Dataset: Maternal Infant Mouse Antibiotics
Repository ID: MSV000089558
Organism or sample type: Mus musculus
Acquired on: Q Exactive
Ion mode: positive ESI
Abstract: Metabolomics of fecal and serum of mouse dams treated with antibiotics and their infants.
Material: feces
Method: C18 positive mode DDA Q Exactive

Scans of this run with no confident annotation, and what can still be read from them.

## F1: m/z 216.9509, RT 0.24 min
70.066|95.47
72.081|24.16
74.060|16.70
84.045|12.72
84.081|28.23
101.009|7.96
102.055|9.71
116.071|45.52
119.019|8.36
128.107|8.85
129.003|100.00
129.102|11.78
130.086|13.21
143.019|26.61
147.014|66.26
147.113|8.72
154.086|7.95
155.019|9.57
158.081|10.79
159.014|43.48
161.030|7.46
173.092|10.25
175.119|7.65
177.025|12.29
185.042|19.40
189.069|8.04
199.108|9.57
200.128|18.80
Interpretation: Likely inorganic or metal-containing ion. A better scan would help confirm this. Confidence 0.78.

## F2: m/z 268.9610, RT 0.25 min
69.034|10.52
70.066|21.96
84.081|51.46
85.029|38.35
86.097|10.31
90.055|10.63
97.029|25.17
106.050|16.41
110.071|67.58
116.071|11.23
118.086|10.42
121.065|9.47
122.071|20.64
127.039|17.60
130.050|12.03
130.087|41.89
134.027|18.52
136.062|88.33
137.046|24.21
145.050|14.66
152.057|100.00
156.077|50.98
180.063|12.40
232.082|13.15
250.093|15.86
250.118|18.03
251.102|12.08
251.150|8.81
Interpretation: Small ions: 85.029 C4H5O2+. No formula scored well. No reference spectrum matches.

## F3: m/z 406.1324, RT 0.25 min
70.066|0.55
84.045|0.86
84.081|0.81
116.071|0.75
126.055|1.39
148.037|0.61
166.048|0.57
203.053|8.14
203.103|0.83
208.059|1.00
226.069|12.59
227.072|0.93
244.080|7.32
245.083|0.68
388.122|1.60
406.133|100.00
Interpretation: [M+Na]+ of C14H25NO11; a weak lead is Gal.beta.1-4GlcNAc, CC(=O)NC1C(O)OC(CO)C(OC2OC(CO)C(O)C(O)C2O)C1O or something close to it. Class: Organooxygen compounds. Confidence 0.70.
Candidates for C14H25NO11 [M+Na]+, with the chance of each: Glycan Lacto-N-biose, CC(=O)NC1C(O)OC(CO)C(O)C1OC1OC(CO)C(O)C(O)C1O 0.17; CC(=O)NC1C(CO)OC(O)C(O)C1OC1OC(CO)C(O)C(O)C1O 0.08; CC(=O)NC1C(O)OC(CO)C(O)C1OC1(CO)OC(CO)C(O)C1O 0.07; GlcNAcbeta1-3Galbeta, CC(=O)NC1C(OC2C(O)C(O)OC(CO)C2O)OC(CO)C(O)C1O 0.05; Gal.beta.1-4GlcNAc, CC(=O)NC1C(O)OC(CO)C(OC2OC(CO)C(O)C(O)C2O)C1O 0.04; something else 0.59
Fragment ions: 406.133 = precursor; 388.122 = C14H23NNaO10+ loss of H2O; 244.080 = C8H15NNaO6+; 226.069 = C8H13NNaO5+; 208.059 = C8H11NNaO4+; 203.053 = C6H12NaO6+; 166.048 = C6H9NNaO3+; 148.037 = C6H7NNaO2+; 126.055 = C6H8NO2+; 116.071 = C5H10NO2+; 84.081 = C5H10N+; 84.045 = C4H6NO+; 70.066 = C4H8N+

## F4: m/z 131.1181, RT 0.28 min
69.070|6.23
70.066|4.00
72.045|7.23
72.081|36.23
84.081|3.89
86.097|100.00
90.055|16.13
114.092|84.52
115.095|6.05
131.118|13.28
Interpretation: The ion is C6H15N2O+. A better scan would help confirm this. Confidence 0.98.
Candidates for C6H14N2O [M+H]+, with the chance of each: N-acetylputrescine, CC(=O)NCCCCN 0.16; N-(5-aminopentyl)formamide, NCCCCCNC=O 0.03; something else 0.81
Fragment ions: 131.118 = precursor; 114.092 = C6H12NO+ loss of NH3; 86.097 = C5H12N+ loss of CH3NO; 72.081 = C4H10N+ loss of C2H5NO; 72.045 = C3H6NO+ loss of C3H9N; 69.070 = C5H9+ loss of CH6N2O

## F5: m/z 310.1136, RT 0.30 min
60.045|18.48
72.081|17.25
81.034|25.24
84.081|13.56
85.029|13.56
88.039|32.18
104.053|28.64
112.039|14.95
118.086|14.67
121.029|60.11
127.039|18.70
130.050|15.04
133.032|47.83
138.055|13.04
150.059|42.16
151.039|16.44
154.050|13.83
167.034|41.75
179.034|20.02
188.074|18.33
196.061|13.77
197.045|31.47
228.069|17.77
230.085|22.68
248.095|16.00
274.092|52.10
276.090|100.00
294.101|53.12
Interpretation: C11H20NO9+; most likely C11H19NO9 as [M+H]+. No structure assigned. Confidence 0.87.
Candidates for C11H19NO9 [M+H]+, with the chance of each: N-acetylneuraminate, CC(=O)NC1C(O)CC(O)(C(=O)O)OC1C(O)C(O)CO 0.11; Aceneuramic acid, CC(=O)NC(C(O)CC(=O)C(=O)O)C(O)C(O)C(O)CO 0.08; CC(=O)NC(C(O)C(O)CO)C1OC(O)(C(=O)O)CC1O 0.06; CC(=O)NC1C(O)CC(O)(C(=O)O)OC(C(O)CO)C1O 0.05; CC(=O)NC1CC(O)(C(=O)O)OC(C(O)C(O)CO)C1O 0.03; something else 0.67
Fragment ions: 274.092 = C11H16NO7+ loss of 2 H2O; 197.045 = C9H9O5+; 196.061 = C9H10NO4+; 179.034 = C9H7O4+; 167.034 = C8H7O4+; 154.050 = C7H8NO3+; 151.039 = C8H7O3+; 138.055 = C7H8NO2+; 130.050 = C5H8NO3+; 127.039 = C6H7O3+; 121.029 = C7H5O2+; 118.086 = C5H12NO2+; 112.039 = C5H6NO2+; 88.039 = C3H6NO2+; 85.029 = C4H5O2+; 84.081 = C5H10N+; 81.034 = C5H5O+; 72.081 = C4H10N+; 60.045 = C2H6NO+

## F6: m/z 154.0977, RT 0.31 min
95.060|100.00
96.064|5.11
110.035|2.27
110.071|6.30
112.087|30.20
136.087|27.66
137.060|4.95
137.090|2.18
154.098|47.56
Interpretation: Likely N-Acetylhistamine, CC(=O)NCCc1c[nH]cn1 (C7H11N3O, [M+H]+). Confidence 0.87.
Candidates for C7H11N3O [M+H]+, with the chance of each: N-Acetylhistamine, CC(=O)NCCc1c[nH]cn1 0.87; something else 0.13
Fragment ions: 154.098 = precursor; 136.087 = C7H10N3+ loss of H2O; 112.087 = C5H10N3+ loss of C2H2O; 110.071 = C5H8N3+ loss of C2H4O; 95.060 = C5H7N2+ loss of C2H5NO

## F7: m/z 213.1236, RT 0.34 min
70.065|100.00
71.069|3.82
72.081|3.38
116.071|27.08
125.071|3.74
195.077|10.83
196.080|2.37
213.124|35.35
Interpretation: [M+H]+ of C10H16N2O3; probably Pro-Pro, O=C(O)C1CCCN1C(=O)C1CCCN1 or a near isomer. Class: Carboxylic acids and derivatives. Confidence 0.73.
Candidates for C10H16N2O3 [M+H]+, with the chance of each: Pro-Pro, O=C(O)C1CCCN1C(=O)C1CCCN1 0.73; something else 0.27
Fragment ions: 213.124 = precursor; 116.071 = C5H10NO2+ loss of C5H7NO; 70.065 = C4H8N+

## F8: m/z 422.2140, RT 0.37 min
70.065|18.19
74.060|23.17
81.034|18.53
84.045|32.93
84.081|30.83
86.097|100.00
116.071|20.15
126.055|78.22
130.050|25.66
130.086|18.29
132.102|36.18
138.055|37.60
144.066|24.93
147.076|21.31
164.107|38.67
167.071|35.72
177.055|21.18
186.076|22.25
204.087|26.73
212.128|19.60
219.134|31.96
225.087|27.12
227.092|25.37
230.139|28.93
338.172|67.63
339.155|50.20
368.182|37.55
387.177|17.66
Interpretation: C17H32N3O9+; most likely C17H31N3O9 as [M+H]+. No structure assigned. Class: Carboxylic acids and derivatives. Confidence 0.89.
Fragment ions: 387.177 = C17H27N2O8+ loss of H2O + NH3; 368.182 = C17H26N3O6+ loss of 3 H2O; 339.155 = C16H23N2O6+ loss of CH9NO3; 338.172 = C16H24N3O5+ loss of CH8O4; 230.139 = C11H20NO4+; 227.092 = C11H15O5+; 225.087 = C10H13N2O4+; 219.134 = C9H19N2O4+; 212.128 = C11H18NO3+; 204.087 = C8H14NO5+; 186.076 = C8H12NO4+; 177.055 = C10H9O3+; 167.071 = C9H11O3+; 164.107 = C10H14NO+; 147.076 = C5H11N2O3+; 144.066 = C6H10NO3+; 138.055 = C7H8NO2+; 132.102 = C6H14NO2+; 130.086 = C6H12NO2+; 130.050 = C5H8NO3+; 126.055 = C6H8NO2+; 116.071 = C5H10NO2+; 86.097 = C5H12N+; 84.081 = C5H10N+; 84.045 = C4H6NO+; 81.034 = C5H5O+; 74.060 = C3H8NO+; 70.065 = C4H8N+

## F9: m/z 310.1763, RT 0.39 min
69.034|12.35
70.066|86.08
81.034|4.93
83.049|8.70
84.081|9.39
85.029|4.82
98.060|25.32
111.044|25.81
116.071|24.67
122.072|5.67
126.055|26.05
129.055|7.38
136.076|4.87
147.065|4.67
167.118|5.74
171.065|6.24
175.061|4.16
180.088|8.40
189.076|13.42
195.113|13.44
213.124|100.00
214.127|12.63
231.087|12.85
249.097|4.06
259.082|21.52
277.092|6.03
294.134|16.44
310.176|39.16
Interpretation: C15H24N3O4+; most likely C15H23N3O4 as [M+H]+. No structure assigned. Confidence 0.77.
Candidates for C15H23N3O4 [M+H]+, with the chance of each: Pro-Pro-Pro, O=C(O)C1CCCN1C(=O)C1CCCN1C(=O)C1CCCN1 0.39; CC=C(NC(=O)C1CCCN1C(=O)C1CCCN1)C(=O)OC (in silico) 0.06; something else 0.55
Fragment ions: 310.176 = precursor; 213.124 = C10H17N2O3+ loss of C5H7NO; 195.113 = C10H15N2O2+; 171.065 = C8H11O4+; 167.118 = C9H15N2O+; 147.065 = C6H11O4+; 136.076 = C8H10NO+; 129.055 = C6H9O3+; 126.055 = C6H8NO2+; 122.072 = C6H8N3+; 116.071 = C5H10NO2+; 111.044 = C6H7O2+; 98.060 = C5H8NO+; 85.029 = C4H5O2+; 84.081 = C5H10N+; 83.049 = C5H7O+; 81.034 = C5H5O+; 70.066 = C4H8N+; 69.034 = C4H5O+

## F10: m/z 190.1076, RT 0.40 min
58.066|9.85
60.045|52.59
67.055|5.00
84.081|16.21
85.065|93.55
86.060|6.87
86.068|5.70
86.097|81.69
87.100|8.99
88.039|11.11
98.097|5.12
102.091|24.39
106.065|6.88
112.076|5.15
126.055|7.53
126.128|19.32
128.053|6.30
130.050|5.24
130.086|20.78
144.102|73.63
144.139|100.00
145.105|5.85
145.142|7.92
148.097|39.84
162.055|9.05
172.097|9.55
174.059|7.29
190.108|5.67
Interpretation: The ion is C8H16NO4+. Class: Carboxylic acids and derivatives. Confidence 1.00.
Fragment ions: 190.108 = precursor; 172.097 = C8H14NO3+ loss of H2O; 148.097 = C6H14NO3+ loss of C2H2O; 144.102 = C7H14NO2+ loss of CH2O2; 130.086 = C6H12NO2+ loss of C2H4O2; 130.050 = C5H8NO3+ loss of C3H8O; 126.055 = C6H8NO2+ loss of C2H8O2; 112.076 = C6H10NO+ loss of C2H6O3; 106.065 = C7H8N+ loss of CH8O4; 102.091 = C5H12NO+ loss of C3H4O3; 98.097 = C6H12N+ loss of C2H4O4; 88.039 = C3H6NO2+; 86.097 = C5H12N+; 86.060 = C4H8NO+; 85.065 = C5H9O+; 84.081 = C5H10N+; 67.055 = C5H7+; 60.045 = C2H6NO+; 58.066 = C3H8N+

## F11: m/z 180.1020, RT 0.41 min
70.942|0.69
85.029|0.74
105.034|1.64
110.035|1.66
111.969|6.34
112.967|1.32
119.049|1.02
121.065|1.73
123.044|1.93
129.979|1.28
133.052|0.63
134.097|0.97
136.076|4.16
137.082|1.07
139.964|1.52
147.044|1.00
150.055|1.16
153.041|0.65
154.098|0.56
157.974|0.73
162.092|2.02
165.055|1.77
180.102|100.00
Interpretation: C10H14NO2+; most likely C10H13NO2 as [M+H]+. No structure assigned.

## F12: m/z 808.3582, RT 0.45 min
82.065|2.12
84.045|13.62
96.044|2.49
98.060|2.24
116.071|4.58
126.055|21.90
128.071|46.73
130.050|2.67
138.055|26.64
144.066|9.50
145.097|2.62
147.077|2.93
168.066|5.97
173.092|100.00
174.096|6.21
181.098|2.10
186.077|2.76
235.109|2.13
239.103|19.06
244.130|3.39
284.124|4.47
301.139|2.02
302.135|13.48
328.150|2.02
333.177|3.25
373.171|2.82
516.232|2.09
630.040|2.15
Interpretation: [M+H]+ of C32H53N7O17; a weak lead is CC(=O)NC1C(O)OC(CO)C(O)C1OC(C)C(=O)NC(C)C(=O)NC(CCC(=O)NC(CCCC(N)C(=O)O)C(=O)NC(C)C(=O)NC(C)C(=O)O)C(=O)O or something close to it. Confidence 0.59.
Candidates for C32H53N7O17 [M+H]+, with the chance of each: CC(=O)NC1C(O)OC(CO)C(O)C1OC(C)C(=O)NC(C)C(=O)NC(CCC(=O)NC(CCCC(N)C(=O)O)C(=O)NC(C)C(=O)NC(C)C(=O)O)C(=O)O 0.59; something else 0.41
Fragment ions: 302.135 = C12H20N3O6+; 284.124 = C12H18N3O5+; 239.103 = C11H15N2O4+; 173.092 = C7H13N2O3+; 168.066 = C8H10NO3+; 144.066 = C6H10NO3+; 138.055 = C7H8NO2+; 128.071 = C6H10NO2+; 126.055 = C6H8NO2+; 116.071 = C5H10NO2+; 84.045 = C4H6NO+

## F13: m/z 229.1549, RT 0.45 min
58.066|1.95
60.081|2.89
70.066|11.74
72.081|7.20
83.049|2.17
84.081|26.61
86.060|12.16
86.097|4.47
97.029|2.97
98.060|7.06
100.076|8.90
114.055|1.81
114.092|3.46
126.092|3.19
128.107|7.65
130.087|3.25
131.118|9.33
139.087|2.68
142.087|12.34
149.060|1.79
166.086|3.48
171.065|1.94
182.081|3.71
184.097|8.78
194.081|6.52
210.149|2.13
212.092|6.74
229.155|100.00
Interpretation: Tentative composition C11H21N2O3+. Confidence 0.67.
Fragment ions: 229.155 = precursor; 184.097 = C9H14NO3+ loss of C2H7N; 166.086 = C9H12NO2+ loss of C2H9NO; 142.087 = C7H12NO2+ loss of C4H9NO; 139.087 = C7H11N2O+ loss of C4H10O2; 131.118 = C6H15N2O+ loss of C5H6O2; 130.087 = C6H12NO2+ loss of C5H9NO; 128.107 = C7H14NO+; 126.092 = C7H12NO+; 114.092 = C6H12NO+; 114.055 = C5H8NO2+; 100.076 = C5H10NO+; 98.060 = C5H8NO+; 97.029 = C5H5O2+; 86.097 = C5H12N+; 86.060 = C4H8NO+; 84.081 = C5H10N+; 83.049 = C5H7O+; 72.081 = C4H10N+; 70.066 = C4H8N+; 60.081 = C3H10N+; 58.066 = C3H8N+

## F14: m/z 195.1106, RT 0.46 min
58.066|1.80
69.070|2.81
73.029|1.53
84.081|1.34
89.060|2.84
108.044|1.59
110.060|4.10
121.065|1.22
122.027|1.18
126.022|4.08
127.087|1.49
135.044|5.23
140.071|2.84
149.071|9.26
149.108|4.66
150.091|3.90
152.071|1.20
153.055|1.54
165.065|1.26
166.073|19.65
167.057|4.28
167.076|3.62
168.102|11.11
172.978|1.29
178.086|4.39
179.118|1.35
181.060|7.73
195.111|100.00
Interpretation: The ion is C8H16N2NaO2+. This ion alone may not settle the call.

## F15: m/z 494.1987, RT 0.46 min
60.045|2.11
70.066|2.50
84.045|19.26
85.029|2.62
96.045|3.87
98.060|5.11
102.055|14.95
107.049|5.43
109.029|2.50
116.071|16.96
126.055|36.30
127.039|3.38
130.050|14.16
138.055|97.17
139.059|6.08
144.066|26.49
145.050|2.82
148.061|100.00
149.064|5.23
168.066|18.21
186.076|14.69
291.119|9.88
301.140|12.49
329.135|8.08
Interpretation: [M+H]+ of C19H31N3O12; a weak lead is CC(=O)NC1C(O)OC(CO)C(O)C1OC(C)C(=O)NC(C)C(=O)NC(CCC(=O)O)C(=O)O or something close to it. Confidence 0.59.
Candidates for C19H31N3O12 [M+H]+, with the chance of each: CC(=O)NC1C(O)OC(CO)C(O)C1OC(C)C(=O)NC(C)C(=O)NC(CCC(=O)O)C(=O)O 0.59; something else 0.41
Fragment ions: 329.135 = C14H21N2O7+; 301.140 = C13H21N2O6+; 291.119 = C11H19N2O7+; 186.076 = C8H12NO4+; 168.066 = C8H10NO3+; 148.061 = C5H10NO4+; 144.066 = C6H10NO3+; 138.055 = C7H8NO2+; 130.050 = C5H8NO3+; 126.055 = C6H8NO2+; 116.071 = C5H10NO2+; 107.049 = C7H7O+; 102.055 = C4H8NO2+; 98.060 = C5H8NO+; 84.045 = C4H6NO+

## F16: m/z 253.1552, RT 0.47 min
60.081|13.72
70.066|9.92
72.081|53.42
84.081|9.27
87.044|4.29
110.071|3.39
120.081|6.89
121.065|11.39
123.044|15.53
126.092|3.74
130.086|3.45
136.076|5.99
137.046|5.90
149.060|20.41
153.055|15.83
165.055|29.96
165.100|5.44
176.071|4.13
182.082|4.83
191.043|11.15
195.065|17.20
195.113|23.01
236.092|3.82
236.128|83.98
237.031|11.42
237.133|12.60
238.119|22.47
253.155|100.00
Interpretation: Likely N-(4-aminobutyl)-3-(3,4-dihydroxyphenyl)propanimidic acid, NCCCCNC(=O)CCc1ccc(O)c(O)c1 (C13H20N2O3, [M+H]+). Class: Phenols. Confidence 0.71.
Candidates for C13H20N2O3 [M+H]+, with the chance of each: N-(4-aminobutyl)-3-(3,4-dihydroxyphenyl)propanimidic acid, NCCCCNC(=O)CCc1ccc(O)c(O)c1 0.71; something else 0.29
Fragment ions: 253.155 = precursor; 236.128 = C13H18NO3+ loss of NH3; 195.113 = C10H15N2O2+ loss of C3H6O; 182.082 = C9H12NO3+ loss of C4H9N; 176.071 = C10H10NO2+ loss of C3H11NO; 165.055 = C9H9O3+ loss of C4H12N2; 153.055 = C8H9O3+; 149.060 = C9H9O2+; 136.076 = C8H10NO+; 130.086 = C6H12NO2+; 126.092 = C7H12NO+; 123.044 = C7H7O2+; 121.065 = C8H9O+; 120.081 = C8H10N+; 87.044 = C4H7O2+; 84.081 = C5H10N+; 72.081 = C4H10N+; 70.066 = C4H8N+; 60.081 = C3H10N+

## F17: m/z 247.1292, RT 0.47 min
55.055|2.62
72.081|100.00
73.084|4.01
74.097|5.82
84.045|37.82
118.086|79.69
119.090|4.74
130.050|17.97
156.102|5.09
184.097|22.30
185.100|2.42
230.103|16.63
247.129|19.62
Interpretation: Likely gamma-glutamylvaline, CC(C)C(NC(=O)CCC(N)C(=O)O)C(=O)O (C10H18N2O5, [M+H]+). Class: Carboxylic acids and derivatives. Confidence 0.71.
Candidates for C10H18N2O5 [M+H]+, with the chance of each: gamma-glutamylvaline, CC(C)C(NC(=O)CCC(N)C(=O)O)C(=O)O 0.71; 2-amino-5-[[(1S)-1-carboxybutyl]amino]-5-oxopentanoic acid, CCCC(NC(=O)CCC(N)C(=O)O)C(=O)O 0.04; something else 0.25
Fragment ions: 247.129 = precursor; 230.103 = C10H16NO5+ loss of NH3; 184.097 = C9H14NO3+ loss of CH5NO2; 156.102 = C8H14NO2+ loss of C2H5NO3; 130.050 = C5H8NO3+; 118.086 = C5H12NO2+; 84.045 = C4H6NO+; 74.097 = C4H12N+; 72.081 = C4H10N+ valine immonium

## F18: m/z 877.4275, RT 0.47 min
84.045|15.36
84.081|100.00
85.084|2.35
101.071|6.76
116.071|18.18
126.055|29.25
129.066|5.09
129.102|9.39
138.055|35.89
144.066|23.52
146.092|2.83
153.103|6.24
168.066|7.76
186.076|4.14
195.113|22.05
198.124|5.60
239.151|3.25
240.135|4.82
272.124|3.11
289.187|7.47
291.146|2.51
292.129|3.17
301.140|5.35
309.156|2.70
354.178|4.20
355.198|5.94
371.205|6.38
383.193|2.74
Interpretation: Small ions: 168.066 C8H10NO3+, 153.103 C8H13N2O+, 144.066 C6H10NO3+, 138.055 C7H8NO2+, 129.102 C6H13N2O+, 129.066 C5H9N2O2+, 126.055 C6H8NO2+, 116.071 C5H10NO2+, 101.071 C4H9N2O+, 84.081 C5H10N+, 84.045 C4H6NO+. No formula scored well. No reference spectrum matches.

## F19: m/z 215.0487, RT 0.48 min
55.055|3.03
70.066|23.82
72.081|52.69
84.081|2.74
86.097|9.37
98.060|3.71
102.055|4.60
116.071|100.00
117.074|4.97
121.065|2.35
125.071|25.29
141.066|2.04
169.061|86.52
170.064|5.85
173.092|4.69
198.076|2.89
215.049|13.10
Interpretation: Tentative composition C8H11N2O3S+. This spectrum alone may not be enough to confirm it. Confidence 0.66.
Fragment ions: 215.049 = precursor; 169.061 = C7H9N2O3+ loss of CH2S; 125.071 = C6H9N2O+ loss of C2H2O2S; 116.071 = C5H10NO2+ loss of C3HNOS; 102.055 = C4H8NO2+; 70.066 = C4H8N+
